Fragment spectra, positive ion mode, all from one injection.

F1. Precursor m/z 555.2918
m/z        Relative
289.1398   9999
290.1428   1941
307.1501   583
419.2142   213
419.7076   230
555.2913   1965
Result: Ion formula probably C30H44NaO8+. Confidence 0.67. RT = 967 s.
Peak formulas, by exact mass: 289.1398: C15H22NaO4+ | 307.1501: C15H24NaO5+ | 555.2913: C30H44NaO8+ precursor

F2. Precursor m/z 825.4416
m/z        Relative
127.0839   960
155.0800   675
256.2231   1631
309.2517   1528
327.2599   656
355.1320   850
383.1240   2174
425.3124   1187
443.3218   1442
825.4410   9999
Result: Unknown. RT = 969 s

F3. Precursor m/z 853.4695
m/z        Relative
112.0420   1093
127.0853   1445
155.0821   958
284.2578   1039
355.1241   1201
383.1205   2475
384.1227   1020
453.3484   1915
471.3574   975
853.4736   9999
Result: [M+H]+ of C44H64N6O11; a weak lead is Arylomycin A5, CC(C)CCCCCCCCCCC(=O)N(C)C(CO)C(=O)NC(C)C(=O)NCC(=O)N(C)C1C(=O)NC(C)C(=O)NC(C(=O)O)Cc2ccc(O)c(c2)-c2cc1ccc2O or something close to it. Confidence 0.59. RT = 1013 s.
Chance of each structure for C44H64N6O11 [M+H]+: Arylomycin A5, CC(C)CCCCCCCCCCC(=O)N(C)C(CO)C(=O)NC(C)C(=O)NCC(=O)N(C)C1C(=O)NC(C)C(=O)NC(C(=O)O)Cc2ccc(O)c(c2)-c2cc1ccc2O: 24% | something else: 76%
Peak formulas, by exact mass: 155.0821: C7H11N2O2+ | 284.2578: C17H34NO2+ | 853.4736: C44H65N6O11+ precursor

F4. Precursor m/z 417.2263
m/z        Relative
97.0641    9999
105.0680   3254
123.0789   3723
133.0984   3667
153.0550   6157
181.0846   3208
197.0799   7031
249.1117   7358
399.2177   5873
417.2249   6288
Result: C24H33O6+; most likely C24H32O6 as [M+H]+. No structure assigned. Confidence 0.71. RT = 1035 s.
Chance of each structure: Verrucosidin, COc1c(C)c(C2(C)OC2C(C)=CC(C)=CC2(C)OC(C)C3(C)OC23)oc(=O)c1C as [M+H]+: 14% | Penicyrone B, COc1c(C)c(C(C)(O)C=C(C)C(O)C(C)=CC2(C)OC(C)C3(C)OC23)oc(=O)c1C as [M+H-H2O]+: 12% | COc1c(C)c(C(C)=CC2(C)OC2C(C)=CC2(C)OC(C)C3(C)OC23)oc(=O)c1C as [M+H]+ (in silico): 4% | Verrucosidinol, COc1c(C)c(C(C)(O)C(O)C(C)=CC(C)=CC2(C)OC(C)C3(C)OC23)oc(=O)c1C as [M+H-H2O]+: 3% | something else: 67%
Peak formulas, by exact mass: 97.0641: C6H9O+ | 153.0550: C8H9O3+ | 181.0846: C10H13O3+ | 197.0799: C10H13O4+ | 249.1117: C14H17O4+ | 399.2177: C24H31O5+ loss of H2O | 417.2249: C24H33O6+ precursor

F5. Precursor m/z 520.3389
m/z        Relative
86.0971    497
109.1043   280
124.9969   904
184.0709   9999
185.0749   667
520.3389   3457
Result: Ion formula probably C26H51NO7P+. A better scan would help confirm this. RT = 1044 s

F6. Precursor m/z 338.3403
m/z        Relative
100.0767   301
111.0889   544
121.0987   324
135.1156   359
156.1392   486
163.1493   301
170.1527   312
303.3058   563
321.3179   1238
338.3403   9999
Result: C22H44NO+; most likely C22H43NO as [M+H]+. No structure assigned. Confidence 0.81. RT = 1053 s.
Peak formulas, by exact mass: 100.0767: C5H10NO+ | 135.1156: C10H15+ | 156.1392: C9H18NO+ | 163.1493: C12H19+ | 170.1527: C10H20NO+ | 303.3058: C22H39+ loss of H2O + NH3 | 321.3179: C22H41O+ loss of NH3 | 338.3403: C22H44NO+ precursor

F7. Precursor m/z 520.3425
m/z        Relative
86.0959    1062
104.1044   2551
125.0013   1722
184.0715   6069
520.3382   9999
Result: C26H51NO7P+; most likely C26H50NO7P as [M+H]+. No structure assigned. Likely class: Glycerophospholipids. A better scan would help confirm this. Confidence 0.87. RT = 1056 s.
Peak formulas, by exact mass: 86.0959: C5H12N+ | 125.0013: C2H6O4P+ | 520.3382: C26H51NO7P+ precursor

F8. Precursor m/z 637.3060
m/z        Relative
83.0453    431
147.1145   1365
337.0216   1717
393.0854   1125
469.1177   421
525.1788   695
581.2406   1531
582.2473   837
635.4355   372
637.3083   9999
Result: Ion formula probably C33H51O8P2+. Confidence 0.80. RT = 1097 s.
Peak formulas, by exact mass: 393.0854: C15H23O8P2+ | 469.1177: C21H27O8P2+ | 525.1788: C25H35O8P2+ | 581.2406: C29H43O8P2+ loss of C4H8 | 637.3083: C33H51O8P2+ precursor

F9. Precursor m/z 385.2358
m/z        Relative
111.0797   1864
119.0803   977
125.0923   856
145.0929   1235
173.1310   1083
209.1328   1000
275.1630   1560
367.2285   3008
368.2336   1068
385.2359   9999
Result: Ion formula probably C24H33O4+. A better scan would help confirm this. RT = 1098 s

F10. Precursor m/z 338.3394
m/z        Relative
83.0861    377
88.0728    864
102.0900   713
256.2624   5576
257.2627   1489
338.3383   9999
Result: Tentative formulas, best first: C22H44NO+, score 0.34. Fragments with one fitting formula: 83.0861 C6H11+. RT = 1292 s

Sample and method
Organisms in the study include: Eurotium cristatum, Cladosporium tenuissimum, Penicillium sp., Penicillium oxalicum
Medium: potato dextrose agar
Treatment: EGCG bioconversion by fungus
Title: 15 fungal isolates bioconversion EGCG
Keywords: flavan-3-ol B-ring fission analogues, Fuzhuan brick tea, dark teas, solid-state fermentation system, fungi, inclusion complexation
